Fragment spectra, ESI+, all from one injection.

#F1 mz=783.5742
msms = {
    319.240: 34,
    337.251: (268, "C24H33O+"),
    338.253: 56,
    339.266: (93, "C24H35O+"),
    355.261: (957, "C24H35O2+"),
    356.264: 336,
    357.275: (1000, "C24H37O2+"),
    358.281: 203,
    373.272: (599, "C24H37O3+"),
    374.275: 149,
    375.282: 69
}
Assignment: [M+H]+ of C48H78O8; a weak lead is CC(CCC(=O)O)C1CCC2C3C(O)CC4CC(OC(=O)CCC(C)C5CCC6C7C(O)CC8CC(O)CCC8(C)C7CC(O)C56C)CCC4(C)C3CCC12C or something close to it. Retention time: 380 s.
Candidates for C48H78O8 [M+H]+, with the chance of each: CC(CCC(=O)O)C1CCC2C3C(O)CC4CC(OC(=O)CCC(C)C5CCC6C7C(O)CC8CC(O)CCC8(C)C7CC(O)C56C)CCC4(C)C3CCC12C (0.24); CC(CCC(=O)OC1CCC2(C)C(C1)CC(O)C1C2CC(O)C2(C)C(C(C)CCC(=O)O)CCC12)C1CCC2C3CCC4CC(O)CCC4(C)C3CC(O)C12C (0.12); CC(CCC(=O)OC1CCC2(C)C(C1)CC(O)C1C2CC(O)C2(C)C(C(C)CCC(=O)O)CCC12)C1CCC2C3C(O)CC4CC(O)CCC4(C)C3CCC12C (0.07); other (0.57)

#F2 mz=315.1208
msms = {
    105.033: (1000, "C7H5O+ benzoyl"),
    106.037: 72,
    149.059: (815, "C9H9O2+ (*CCOC(=O)c1ccccc1)"),
    150.062: 109,
    169.067: 36
}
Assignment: Likely Diethylene glycol dibenzoate, O=C(OCCOCCOC(=O)c1ccccc1)c1ccccc1 (C18H18O5, [M+H]+). Retention time: 381 s.
Candidates for C18H18O5 [M+H]+, with the chance of each: Diethylene glycol dibenzoate, O=C(OCCOCCOC(=O)c1ccccc1)c1ccccc1 (0.82); other (0.18)

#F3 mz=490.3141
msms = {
    95.085: (97, "C7H11+"),
    121.101: (52, "C9H13+"),
    135.118: 38,
    136.039: (46, "C7H6NO2+"),
    138.052: 32,
    148.035: 36,
    150.055: (82, "C8H8NO2+"),
    166.048: (103, "C8H8NO3+"),
    174.053: 48,
    178.049: (42, "C9H8NO3+"),
    192.063: (49, "C10H10NO3+"),
    219.207: 32,
    242.116: (191, "C15H16NO2+"),
    256.171: 44,
    260.130: 62,
    276.151: 37,
    354.240: (407, "C23H32NO2+"),
    355.243: 130,
    372.250: (1000, "C23H34NO3+"),
    373.254: 227,
    374.259: 38
}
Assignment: Likely formula C28H43NO6 ([M+H]+, ion C28H44NO6+). Retention time: 382 s.

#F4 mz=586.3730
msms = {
    107.087: 92,
    135.120: 71,
    136.038: (156, "C7H6NO2+"),
    145.102: 119,
    159.116: (146, "C12H15+"),
    171.112: 74,
    173.132: (152, "C13H17+"),
    187.149: 98,
    199.150: 114,
    205.160: 84,
    213.161: (211, "C16H21+"),
    215.180: 85,
    225.161: (81, "C17H21+"),
    227.178: (206, "C17H23+"),
    241.197: 165,
    253.196: (164, "C19H25+"),
    255.206: 150,
    260.126: (94, "C15H18NO3+"),
    278.137: (239, "C15H20NO4+"),
    279.138: 84,
    283.195: 64,
    292.147: 76,
    344.182: (70, "C20H26NO4+"),
    379.295: 414,
    380.294: (92, "C26H38NO+"),
    532.336: 1000,
    533.345: (346, "C31H49O7+"),
    534.350: 105
}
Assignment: Tentative composition C34H52NO7+. Retention time: 383 s.

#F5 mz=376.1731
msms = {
    91.055: 257,
    105.034: (839, "C7H5O+"),
    105.106: 64,
    107.086: (111, "C8H11+"),
    117.074: 66,
    119.086: (191, "C9H11+"),
    130.112: 52,
    133.068: 64,
    133.100: (100, "C10H13+"),
    139.072: 49,
    145.099: 54,
    147.115: (45, "C11H15+"),
    147.978: 39,
    149.060: (1000, "C9H9O2+"),
    149.133: 43,
    150.064: 175,
    159.121: 42,
    181.085: (43, "C10H13O3+"),
    185.128: 69,
    193.120: (41, "C12H17O2+"),
    213.164: 40,
    227.175: 42,
    229.166: 65,
    244.085: 59,
    247.162: 64,
    284.292: 233,
    285.298: 51,
    356.210: 59
}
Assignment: Tentative composition C20H26NO6+. Retention time: 385 s.

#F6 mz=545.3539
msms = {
    121.102: 71,
    135.113: (80, "C5H15N2O2+"),
    160.116: 64,
    161.131: (246, "C12H17+"),
    175.146: (88, "C13H19+"),
    177.124: (104, "C7H17N2O3+"),
    185.130: 65,
    187.143: (69, "C9H19N2O2+"),
    201.162: (81, "C15H21+"),
    203.141: (63, "C14H19O+"),
    215.175: (226, "C11H23N2O2+"),
    217.156: (135, "C15H21O+"),
    225.159: (73, "C12H21N2O2+"),
    229.191: (169, "C12H25N2O2+"),
    236.086: 187,
    243.207: (104, "C13H27N2O2+"),
    296.239: 75,
    297.249: 70,
    321.254: 318,
    322.256: 61,
    339.264: (479, "C19H35N2O3+"),
    340.261: (66, "C23H34NO+"),
    344.179: 86,
    382.191: 98,
    492.304: 1000,
    493.308: 456,
    494.319: 89,
    510.316: (70, "C31H44NO5+")
}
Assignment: Likely formula C31H45NO6 ([M+NH4]+, ion C31H49N2O6+). Class: Steroids and steroid derivatives. Retention time: 386 s.
Candidates for C31H45NO6 [M+NH4]+, with the chance of each: CC(CCC(=O)Nc1ccc(O)c(C(=O)O)c1)C1CCC2C3C(O)CC4CC(O)CCC4(C)C3CCC12C (0.12); CC(CCC(=O)Nc1ccc(O)c(C(=O)O)c1)C1CCC2C3CCC4CC(O)CCC4(C)C3CC(O)C12C (in silico) (0.07); CC(CCC(=O)O)C1CCC2C3C(OC(=O)c4cc(N)ccc4O)CC4CC(O)CCC4(C)C3CCC12C (0.04); CC(CCC(=O)O)C1CCC2C3C(O)CC4CC(OC(=O)c5cc(N)ccc5O)CCC4(C)C3CCC12C (0.03); other (0.74)

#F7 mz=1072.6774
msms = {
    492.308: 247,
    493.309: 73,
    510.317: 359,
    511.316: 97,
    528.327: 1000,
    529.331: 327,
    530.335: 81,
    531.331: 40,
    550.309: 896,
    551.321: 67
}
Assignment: Tentative composition C62H94N3O12+. Another ion of the same compound would help confirm this. Some main peaks are unassigned, so the spectrum may be mixed. Retention time: 387 s.

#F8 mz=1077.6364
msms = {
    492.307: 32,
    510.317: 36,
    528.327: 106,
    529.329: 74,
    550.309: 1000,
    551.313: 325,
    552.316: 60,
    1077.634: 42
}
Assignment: Tentative composition C62H90N2NaO12+. Some main peaks are unassigned, so the spectrum may be mixed. Retention time: 389 s.

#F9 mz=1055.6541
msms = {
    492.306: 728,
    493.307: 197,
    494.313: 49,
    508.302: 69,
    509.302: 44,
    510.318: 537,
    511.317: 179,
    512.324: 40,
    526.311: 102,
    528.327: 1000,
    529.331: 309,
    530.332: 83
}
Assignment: Tentative composition C62H91N2O12+. Retention time: 392 s.

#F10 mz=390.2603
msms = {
    91.056: 62,
    107.086: 107,
    108.044: (220, "C6H6NO+"),
    110.048: 62,
    111.081: (62, "C7H11O+"),
    118.065: (65, "C8H8N+"),
    134.108: 71,
    135.032: 69,
    135.112: 93,
    136.039: (1000, "C7H6NO2+"),
    136.083: 64,
    141.075: 62,
    149.021: 124,
    152.034: (367, "C7H6NO3+"),
    153.034: 92,
    162.014: 59,
    162.053: 68,
    180.026: 124,
    190.050: (112, "C10H8NO3+"),
    204.064: (98, "C11H10NO3+"),
    215.068: 62,
    218.078: 102,
    220.088: 78,
    246.115: 72,
    257.037: 59,
    278.153: 69,
    348.250: (61, "C21H34NO3+"),
    354.233: 93
}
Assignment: Likely formula C23H35NO4 ([M+H]+, ion C23H36NO4+). Class: Benzene and substituted derivatives. A better scan would help confirm this. Retention time: 411 s.

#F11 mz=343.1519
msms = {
    105.033: (1000, "C7H5O+"),
    106.038: 128,
    121.121: 35,
    163.074: (232, "C10H11O2+"),
    165.076: 43,
    254.129: 41
}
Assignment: [M+H]+ of C20H22O5; a weak lead is Di(propylene glycol) dibenzoate, CC(COCC(C)OC(=O)c1ccccc1)OC(=O)c1ccccc1 or something close to it. A better scan would help confirm this. Retention time: 424 s.
Candidates for C20H22O5 [M+H]+, with the chance of each: Di(propylene glycol) dibenzoate, CC(COCC(C)OC(=O)c1ccccc1)OC(=O)c1ccccc1 (0.38); 3-(2-benzoyloxypropoxy)propyl benzoate, CC(COCCCOC(=O)c1ccccc1)OC(=O)c1ccccc1 (0.09); 2-(2-benzoyloxypropoxy)propyl benzoate, CC(COC(=O)c1ccccc1)OCC(C)OC(=O)c1ccccc1 (0.07); other (0.46)

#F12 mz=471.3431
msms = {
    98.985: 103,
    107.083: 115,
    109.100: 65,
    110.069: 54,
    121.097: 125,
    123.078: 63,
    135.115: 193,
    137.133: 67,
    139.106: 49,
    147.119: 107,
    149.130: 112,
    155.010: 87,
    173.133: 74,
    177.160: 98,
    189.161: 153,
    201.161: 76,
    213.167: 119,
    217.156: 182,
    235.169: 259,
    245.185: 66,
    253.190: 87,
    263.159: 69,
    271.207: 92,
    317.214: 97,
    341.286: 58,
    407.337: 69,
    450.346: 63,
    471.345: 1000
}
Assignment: The ion is C30H47O4+. Retention time: 430 s.

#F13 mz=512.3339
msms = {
    95.086: (290, "C7H11+"),
    107.086: (264, "C8H11+"),
    109.102: (216, "C8H13+"),
    121.101: (361, "C9H13+"),
    133.100: (233, "C10H13+"),
    135.115: (550, "C10H15+"),
    136.039: (601, "C7H6NO2+"),
    147.116: (347, "C11H15+"),
    149.131: (418, "C11H17+"),
    154.049: (481, "C7H8NO3+"),
    161.131: (251, "C12H17+"),
    163.110: (262, "C11H15O+"),
    163.146: 203,
    175.145: 213,
    177.125: 1000,
    189.161: 392,
    191.141: (259, "C13H19O+"),
    203.176: 237,
    213.160: 270,
    218.080: (274, "C12H12NO3+"),
    236.089: 732,
    250.105: (290, "C13H16NO4+"),
    262.104: (231, "C14H16NO4+"),
    323.269: 468,
    341.277: 619,
    494.322: (686, "C31H44NO4+"),
    495.325: 240,
    512.331: (525, "C31H46NO5+ (precursor)")
}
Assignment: Likely formula C31H45NO5 ([M+H]+, ion C31H46NO5+). Class: Steroids and steroid derivatives. Retention time: 431 s.
Candidates for C31H45NO5 [M+H]+, with the chance of each: CC(CCC(=O)Nc1ccc(O)c(C(=O)O)c1)C1CCC2C3CCC4CC(O)CCC4(C)C3CCC12C (in silico) (0.20); CC(CCC(=O)Nc1ccc(O)c(C(=O)O)c1)C1CCC2C3C(O)CC4CCCCC4(C)C3CCC12C (0.05); other (0.75)

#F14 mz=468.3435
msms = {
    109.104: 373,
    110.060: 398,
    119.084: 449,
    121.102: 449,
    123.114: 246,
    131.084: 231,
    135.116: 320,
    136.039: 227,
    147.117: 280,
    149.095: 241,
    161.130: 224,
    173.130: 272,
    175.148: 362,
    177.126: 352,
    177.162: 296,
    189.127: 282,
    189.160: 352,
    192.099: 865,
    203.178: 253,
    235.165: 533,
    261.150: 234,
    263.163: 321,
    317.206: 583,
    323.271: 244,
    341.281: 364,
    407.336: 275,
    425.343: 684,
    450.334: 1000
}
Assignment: Tentative composition C30H46NO3+. Retention time: 431 s.

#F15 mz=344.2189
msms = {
    93.068: 55,
    96.085: 62,
    105.036: 170,
    106.038: 89,
    112.082: 61,
    133.062: 68,
    135.043: (1000, "C8H7O2+"),
    135.079: (55, "C9H11O+"),
    139.037: (61, "C7H7O3+"),
    145.099: 90,
    149.060: (61, "C9H9O2+"),
    154.120: 92,
    159.117: (52, "C12H15+"),
    161.059: (52, "C10H9O2+"),
    163.086: 64,
    177.126: (57, "C12H17O+"),
    183.063: 75,
    193.097: 75,
    196.163: 59,
    207.167: 60,
    213.159: 84,
    223.126: 51,
    235.133: (52, "C14H19O3+"),
    262.228: 65,
    264.267: 80,
    292.149: 56
}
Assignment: Tentative composition C21H30NO3+. Retention time: 432 s.

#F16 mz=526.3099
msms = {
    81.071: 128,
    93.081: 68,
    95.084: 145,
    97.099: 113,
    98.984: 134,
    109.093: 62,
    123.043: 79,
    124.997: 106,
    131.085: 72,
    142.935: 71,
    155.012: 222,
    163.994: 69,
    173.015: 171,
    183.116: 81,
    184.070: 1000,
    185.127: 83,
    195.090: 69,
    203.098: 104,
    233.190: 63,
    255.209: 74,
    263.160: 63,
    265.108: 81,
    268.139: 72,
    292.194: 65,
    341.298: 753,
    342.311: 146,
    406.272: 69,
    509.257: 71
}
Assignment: Tentative composition C24H49NO9P+. Retention time: 435 s.

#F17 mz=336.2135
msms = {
    78.045: 39,
    95.086: (154, "C7H11+"),
    107.066: 31,
    108.045: (335, "C6H6NO+"),
    109.043: 35,
    109.095: 36,
    110.047: 40,
    110.062: 50,
    123.080: (42, "C8H11O+"),
    136.038: (1000, "C7H6NO2+"),
    137.043: 88,
    138.042: 49,
    154.051: 61,
    163.019: 33,
    174.051: 31,
    175.112: 31,
    181.039: 37,
    183.167: 41,
    193.081: 35,
    220.093: 40,
    251.208: 67,
    318.198: 132,
    318.227: 34
}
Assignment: [M+H]+ of C19H29NO4; a weak lead is 5-(dodecanoylamino)-2-hydroxybenzoic acid, CCCCCCCCCCCC(=O)Nc1ccc(O)c(C(=O)O)c1 or something close to it. A better scan would help confirm this. Retention time: 438 s.
Candidates for C19H29NO4 [M+H]+, with the chance of each: 5-(dodecanoylamino)-2-hydroxybenzoic acid, CCCCCCCCCCCC(=O)Nc1ccc(O)c(C(=O)O)c1 (0.52); other (0.48)

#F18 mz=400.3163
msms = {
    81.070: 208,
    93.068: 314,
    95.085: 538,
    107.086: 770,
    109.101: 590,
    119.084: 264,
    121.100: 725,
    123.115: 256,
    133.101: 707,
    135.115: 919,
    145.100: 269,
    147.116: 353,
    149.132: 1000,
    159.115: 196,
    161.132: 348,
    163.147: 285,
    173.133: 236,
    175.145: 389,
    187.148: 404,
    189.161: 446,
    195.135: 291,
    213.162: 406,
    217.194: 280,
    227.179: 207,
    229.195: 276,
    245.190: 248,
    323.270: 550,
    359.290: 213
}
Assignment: Low-mass fragments fit 173.133 C13H17+, 163.147 C12H19+, 161.132 C12H17+, 149.132 C11H17+, 147.116 C11H15+, 145.100 C11H13+, 133.101 C10H13+, 121.100 C9H13+, 119.084 C9H11+, 109.101 C8H13+, 107.086 C8H11+, 95.085 C7H11+, 81.070 C6H9+. No formula scored well. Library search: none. Retention time: 438 s.

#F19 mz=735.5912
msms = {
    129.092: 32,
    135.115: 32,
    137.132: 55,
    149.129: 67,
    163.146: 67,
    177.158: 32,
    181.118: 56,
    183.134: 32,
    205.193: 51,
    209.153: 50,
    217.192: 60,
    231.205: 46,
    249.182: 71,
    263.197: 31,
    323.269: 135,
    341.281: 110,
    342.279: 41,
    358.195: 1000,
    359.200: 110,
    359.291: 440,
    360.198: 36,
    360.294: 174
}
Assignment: Tentative composition C48H79O5+. A better scan would help confirm this. Retention time: 439 s.

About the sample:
Listed for the study as a whole: Homo sapiens, Bacteria
MS platform: Orbitrap Fusion
Preparation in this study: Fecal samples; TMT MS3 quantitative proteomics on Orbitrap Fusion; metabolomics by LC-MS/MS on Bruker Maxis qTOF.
Data set: UC Severity Multiomics MSV000082094
